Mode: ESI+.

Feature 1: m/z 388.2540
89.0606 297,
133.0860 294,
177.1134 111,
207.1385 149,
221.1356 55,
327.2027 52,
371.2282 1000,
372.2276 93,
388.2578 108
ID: Likely Octaethylene glycol, OCCOCCOCCOCCOCCOCCOCCOCCO (C16H34O9, [M+NH4]+). A better scan would help confirm this. Observed at 133 s.
Fragment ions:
388.2578 C16H38NO9+ precursor
371.2282 C16H35O9+ (NH3 lost)
327.2027 C14H31O8+ (C2H7NO lost)
207.1385 C13H19O2+
89.0606 C4H9O2+
Chance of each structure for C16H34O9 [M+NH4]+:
Octaethylene glycol, OCCOCCOCCOCCOCCOCCOCCOCCO 78%
none of these 22%

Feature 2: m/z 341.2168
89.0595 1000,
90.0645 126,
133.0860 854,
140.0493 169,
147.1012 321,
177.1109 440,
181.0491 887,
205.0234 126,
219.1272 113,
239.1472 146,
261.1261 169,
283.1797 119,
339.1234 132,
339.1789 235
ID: Tentative composition C15H33O8+. Observed at 140 s.

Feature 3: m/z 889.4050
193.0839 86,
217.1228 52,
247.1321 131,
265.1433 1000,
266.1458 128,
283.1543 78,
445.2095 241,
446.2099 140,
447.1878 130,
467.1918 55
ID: Tentative composition C42H65O20+. Observed at 140 s.
Fragment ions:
467.1918 C23H31O10+
447.1878 C20H31O11+
446.2099 C28H30O5+•
283.1543 C15H23O5+
265.1433 C15H21O4+
247.1321 C15H19O3+
217.1228 C14H17O2+

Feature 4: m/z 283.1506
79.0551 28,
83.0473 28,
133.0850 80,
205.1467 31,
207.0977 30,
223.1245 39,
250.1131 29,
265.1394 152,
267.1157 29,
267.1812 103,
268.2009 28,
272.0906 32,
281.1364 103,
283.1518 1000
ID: Tentative composition C13H24NaO5+. A better scan would help confirm this. Observed at 132 s.

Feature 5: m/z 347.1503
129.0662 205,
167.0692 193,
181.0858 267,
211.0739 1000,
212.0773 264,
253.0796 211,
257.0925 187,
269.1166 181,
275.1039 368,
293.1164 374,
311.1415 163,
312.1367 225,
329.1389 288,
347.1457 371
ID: Tentative composition C19H23O6+. A better scan would help confirm this. Observed at 137 s.

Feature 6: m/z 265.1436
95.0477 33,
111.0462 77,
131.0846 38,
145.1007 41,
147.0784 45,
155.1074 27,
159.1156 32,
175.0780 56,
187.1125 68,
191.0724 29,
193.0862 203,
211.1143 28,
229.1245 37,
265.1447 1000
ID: Composition C15H21O4+; not identified further. A better scan would help confirm this. Observed at 140 s.

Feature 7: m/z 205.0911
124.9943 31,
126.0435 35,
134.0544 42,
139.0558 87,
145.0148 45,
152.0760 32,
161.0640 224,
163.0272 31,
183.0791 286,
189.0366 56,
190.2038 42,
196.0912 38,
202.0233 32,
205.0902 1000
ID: Not annotated. Observed at 135 s.

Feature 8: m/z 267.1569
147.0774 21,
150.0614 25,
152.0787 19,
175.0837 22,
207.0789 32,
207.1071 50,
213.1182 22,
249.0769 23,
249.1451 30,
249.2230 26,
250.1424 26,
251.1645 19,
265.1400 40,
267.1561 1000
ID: Tentative composition C13H24NaO4+. A better scan would help confirm this. Observed at 144 s.

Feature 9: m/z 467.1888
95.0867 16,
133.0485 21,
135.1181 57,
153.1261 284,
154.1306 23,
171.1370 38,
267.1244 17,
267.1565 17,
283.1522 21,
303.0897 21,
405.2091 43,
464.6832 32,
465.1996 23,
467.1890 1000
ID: Tentative composition C21H32NaO10+. A better scan would help confirm this. Observed at 140 s.
Fragment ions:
467.1890 C21H32NaO10+ precursor
283.1522 C13H24NaO5+
267.1565 C13H24NaO4+
153.1261 C8H18NaO+

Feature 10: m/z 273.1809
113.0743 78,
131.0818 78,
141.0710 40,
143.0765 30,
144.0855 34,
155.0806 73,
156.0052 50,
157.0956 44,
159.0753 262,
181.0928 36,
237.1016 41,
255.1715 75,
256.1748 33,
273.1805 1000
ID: Tentative composition C13H25N2O4+. A better scan would help confirm this. Observed at 137 s.

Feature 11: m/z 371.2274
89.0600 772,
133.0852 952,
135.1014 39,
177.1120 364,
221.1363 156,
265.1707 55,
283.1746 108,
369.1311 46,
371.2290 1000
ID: Composition C16H35O9+; not identified further. A better scan would help confirm this. Observed at 134 s.
Fragment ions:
371.2290 C16H35O9+ precursor
283.1746 C12H27O7+ (C4H8O2 lost)
135.1014 C6H15O3+
89.0600 C4H9O2+

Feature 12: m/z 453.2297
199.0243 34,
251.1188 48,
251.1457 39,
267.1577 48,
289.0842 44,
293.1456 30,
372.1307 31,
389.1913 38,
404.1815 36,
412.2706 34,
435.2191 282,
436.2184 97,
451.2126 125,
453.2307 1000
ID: Tentative composition C25H30FN4O3+. Observed at 138 s.
Fragment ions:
453.2307 C25H30FN4O3+ precursor
435.2191 C25H28FN4O2+ (H2O lost)
389.1913 C24H24FN3O+•
293.1456 C19H18FN2+
289.0842 C17H11N3O2+•
267.1577 C13H21N3O3+•

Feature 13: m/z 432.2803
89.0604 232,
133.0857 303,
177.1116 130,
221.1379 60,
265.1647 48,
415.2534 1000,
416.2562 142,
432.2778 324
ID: Likely Nonaethylene glycol, OCCOCCOCCOCCOCCOCCOCCOCCOCCO (C18H38O10, [M+NH4]+). Likely class: Organooxygen compounds. Observed at 143 s.
Fragment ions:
432.2778 C18H42NO10+ precursor
415.2534 C18H39O10+ (NH3 lost)
221.1379 C10H21O5+
89.0604 C4H9O2+
Chance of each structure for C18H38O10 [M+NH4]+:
Nonaethylene glycol, OCCOCCOCCOCCOCCOCCOCCOCCOCCO 87%
none of these 13%

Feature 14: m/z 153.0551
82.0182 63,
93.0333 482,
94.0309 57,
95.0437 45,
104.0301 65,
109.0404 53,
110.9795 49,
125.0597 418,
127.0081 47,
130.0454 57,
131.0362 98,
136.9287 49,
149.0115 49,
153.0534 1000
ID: C8H9O3+; most likely C8H8O3 as [M+H]+. No structure assigned. Observed at 130 s.
Fragment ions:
153.0534 C8H9O3+ precursor
125.0597 C7H9O2+ (CO lost)
93.0333 C6H5O+ (C2H4O2 lost)
Chance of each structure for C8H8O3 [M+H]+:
Vanillin, COc1cc(C=O)ccc1O 10%
4-methoxy-3-methylcyclohexa-3,5-diene-1,2-dione, COC1=C(C)C(=O)C(=O)C=C1 3%
none of these 87%

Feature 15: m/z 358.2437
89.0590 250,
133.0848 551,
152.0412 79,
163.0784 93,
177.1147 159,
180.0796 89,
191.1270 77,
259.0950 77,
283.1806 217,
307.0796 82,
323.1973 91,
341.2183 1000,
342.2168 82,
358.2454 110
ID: C15H36NO8+; most likely C15H32O8 as [M+NH4]+. No structure assigned. Likely class: Organooxygen compounds. A better scan would help confirm this. Observed at 138 s.
Fragment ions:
358.2454 C15H36NO8+ precursor
341.2183 C15H33O8+ (NH3 lost)
191.1270 C9H19O4+
89.0590 C4H9O2+
Chance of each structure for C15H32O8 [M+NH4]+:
COCCOCCOCCOCCOCCOCCOCCO 40%
OCCCOCCOCCOCCOCCOCCOCCO 22%
CC(O)COCCOCCOCCOCCOCCOCCO 3%
none of these 35%
